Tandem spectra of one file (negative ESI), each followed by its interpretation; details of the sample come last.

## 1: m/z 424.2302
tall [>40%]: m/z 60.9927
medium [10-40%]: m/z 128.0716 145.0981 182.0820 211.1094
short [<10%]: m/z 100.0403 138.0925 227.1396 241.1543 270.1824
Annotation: By mass alone: 145.0981 C6H13N2O2-, 138.0925 C8H12NO-, 128.0716 C6H10NO2-, 100.0403 C4H6NO2-. Candidate ion formulas, none certain: C17H34N3O9- 0.25. RT = 20.4 min Collision energy 77.

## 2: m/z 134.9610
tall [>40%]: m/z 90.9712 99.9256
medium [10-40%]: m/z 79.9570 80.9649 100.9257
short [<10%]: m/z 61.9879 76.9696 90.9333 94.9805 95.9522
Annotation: Reads as inorganic or metal-containing ion. Estimated probability 0.80. RT = 20.4 min Collision energy 77.

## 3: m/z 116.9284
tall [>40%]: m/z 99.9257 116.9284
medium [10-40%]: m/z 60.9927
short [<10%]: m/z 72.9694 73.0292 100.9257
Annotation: Reads as inorganic or metal-containing ion. A better scan would help confirm this. Estimated probability 0.78. RT = 20.4 min Collision energy 77.

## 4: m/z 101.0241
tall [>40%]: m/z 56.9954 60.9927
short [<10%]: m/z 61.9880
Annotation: Tentative composition C4H5O3-. The call may need more than this one scan. Some main peaks are unassigned, so the spectrum may be mixed. The spectrum may be mixed. RT = 20.5 min Collision energy 77.

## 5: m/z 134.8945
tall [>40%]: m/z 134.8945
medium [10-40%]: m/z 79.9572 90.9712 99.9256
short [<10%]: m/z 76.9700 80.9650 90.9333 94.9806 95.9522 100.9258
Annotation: Reads as inorganic or metal-containing ion. Estimated probability 0.80. The spectrum may be mixed. RT = 20.5 min Collision energy 77.

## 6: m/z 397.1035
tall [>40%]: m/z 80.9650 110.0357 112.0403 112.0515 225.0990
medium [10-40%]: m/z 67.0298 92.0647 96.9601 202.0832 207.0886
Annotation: Candidate ion formulas, none certain: C12H21N4O9S- 0.76. The first would be C12H22N4O9S as [M-H]-. If C12H21N4O9S-: fragment formulas: 225.0990 C9H13N4O3-, 207.0886 C9H11N4O2-, 202.0832 C7H12N3O4-, 112.0515 C4H6N3O-, 112.0403 C5H6NO2-, 110.0357 C4H4N3O-, 96.9601 HO4S-, 80.9650 HO3S-, 67.0298 C3H3N2-. RT = 20.5 min Collision energy 77.

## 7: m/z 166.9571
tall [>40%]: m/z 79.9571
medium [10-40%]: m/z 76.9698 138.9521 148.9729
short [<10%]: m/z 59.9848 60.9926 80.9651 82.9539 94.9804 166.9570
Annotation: Reads as inorganic or metal-containing ion. Estimated probability 0.80. RT = 20.5 min Collision energy 77.

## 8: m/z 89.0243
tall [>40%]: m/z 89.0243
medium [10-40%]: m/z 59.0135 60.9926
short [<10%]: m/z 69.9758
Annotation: Likely formula C3H6O3 ([M-H]-, ion C3H5O3-). Estimated probability 0.85. RT = 20.5 min Collision energy 77.
Peak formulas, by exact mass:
  59.0135 = C2H3O2- (CH2O lost)
  60.9926 = CHO3- (C2H4 lost)
  89.0243 = C3H5O3- precursor
Ranked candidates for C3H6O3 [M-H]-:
  oxetane-2,2-diol, OC1(O)CCO1, p=28%
  Methoxyacetic acid, COCC(=O)O, p=9%
  2-(hydroxymethyl)oxiran-2-ol, OCC1(O)CO1, p=9%
  other, p=54%

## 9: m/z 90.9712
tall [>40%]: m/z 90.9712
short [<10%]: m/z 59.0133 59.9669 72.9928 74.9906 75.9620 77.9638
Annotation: Unassigned. RT = 20.5 min Collision energy 77.

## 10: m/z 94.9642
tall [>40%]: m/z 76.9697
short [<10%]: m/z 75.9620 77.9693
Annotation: Reads as inorganic or metal-containing ion. Estimated probability 0.80. The spectrum may be mixed. RT = 20.6 min Collision energy 77.

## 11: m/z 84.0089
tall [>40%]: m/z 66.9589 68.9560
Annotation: Tentative composition C3H2NO2-. RT = 20.6 min Collision energy 77.

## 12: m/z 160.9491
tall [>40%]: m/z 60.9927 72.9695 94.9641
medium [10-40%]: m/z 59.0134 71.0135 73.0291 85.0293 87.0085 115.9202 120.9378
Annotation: Unknown. RT = 20.6 min Collision energy 77.

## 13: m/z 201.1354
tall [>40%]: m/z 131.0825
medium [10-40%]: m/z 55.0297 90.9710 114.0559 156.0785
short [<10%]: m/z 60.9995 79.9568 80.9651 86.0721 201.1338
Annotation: Losses from the precursor: C2H7N to 156.0785. By mass alone: 131.0825 C5H11N2O2-, 114.0559 C5H8NO2-, 86.0721 C3H8N3-, 55.0297 C2H3N2-. RT = 20.9 min Collision energy 77.

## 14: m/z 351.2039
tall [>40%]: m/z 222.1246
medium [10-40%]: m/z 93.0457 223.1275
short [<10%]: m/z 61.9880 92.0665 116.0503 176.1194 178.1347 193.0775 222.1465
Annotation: Candidate ion formulas, none certain: C17H27N4O4- 0.83. The first would be C17H28N4O4 as [M-H]-. If C17H27N4O4-: assigned ions: 222.1465 C8H20N3O4-, 222.1246 C11H16N3O2-, 193.0775 C13H9N2-, 178.1347 C10H16N3-, 176.1194 C10H14N3-, 116.0503 C8H6N-, 93.0457 C5H5N2-. RT = 20.9 min Collision energy 77.

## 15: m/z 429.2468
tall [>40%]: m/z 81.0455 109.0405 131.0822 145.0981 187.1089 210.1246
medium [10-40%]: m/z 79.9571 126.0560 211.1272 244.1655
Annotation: By mass alone: 145.0981 C6H13N2O2-, 131.0822 C5H11N2O2-, 126.0560 C6H8NO2-, 109.0405 C5H5N2O-, 81.0455 C4H5N2-. Candidate ion formulas, none certain: C18H33N6O6- 0.33. RT = 21.0 min Collision energy 77.

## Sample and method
Species named by the depositors: Mus musculus
Mass spectrometer: Thermo Q Exactive Orbitrap
Study design: Germ-free NOD mice were colonized with stool microbiota from human trial participants who did or did not respond to short-chain fatty acid biotherapy. Stool metabolomes of the pups were compared between mice receiving responder and non-responder microbiota.
Sample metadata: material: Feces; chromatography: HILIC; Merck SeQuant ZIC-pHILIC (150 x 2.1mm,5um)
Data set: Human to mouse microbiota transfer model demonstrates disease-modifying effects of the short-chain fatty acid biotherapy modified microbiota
